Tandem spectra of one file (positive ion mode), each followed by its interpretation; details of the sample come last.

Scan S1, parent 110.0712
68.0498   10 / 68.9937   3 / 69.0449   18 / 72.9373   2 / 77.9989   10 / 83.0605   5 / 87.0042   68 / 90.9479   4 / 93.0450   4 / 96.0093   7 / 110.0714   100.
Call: C5H8N3+; most likely C5H7N3 as [M+H]+. No structure assigned. RT = 22.2 min

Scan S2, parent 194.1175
58.0654   10 = C3H8N+ / 96.1352   4 / 107.0494   9 = C7H7O+ loss of C4H9NO / 135.0443   54 = C8H7O2+ loss of C3H9N / 194.1175   100 = C11H16NO2+ precursor.
Call: [M]+ of C11H16NO2; a weak lead is (4-carboxyphenyl)methyl-trimethylazanium, C[N+](C)(C)Cc1ccc(C(=O)O)cc1 or something close to it. RT = 22.2 min.
Possible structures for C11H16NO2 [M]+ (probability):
(4-carboxyphenyl)methyl-trimethylazanium, C[N+](C)(C)Cc1ccc(C(=O)O)cc1 (0.35)
(3-carboxyphenyl)methyl-trimethylazanium, C[N+](C)(C)Cc1cccc(C(=O)O)c1 (0.06)
other (0.59)

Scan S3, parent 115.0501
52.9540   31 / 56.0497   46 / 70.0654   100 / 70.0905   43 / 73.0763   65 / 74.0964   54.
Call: Best ion formula, uncertain: C4H7N2O2+. A better scan would help confirm this. RT = 22.2 min

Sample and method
Sample origin: Camellia sinensis
Acquired on: Thermo Q-Exactive Focus
Sample: material: dark tea leaves; treatment: Pu-erh tea; factory: Yunnan Xiaguan Tea Factory Tuocha (Group) Co. Ltd; time: 1 years storage
Data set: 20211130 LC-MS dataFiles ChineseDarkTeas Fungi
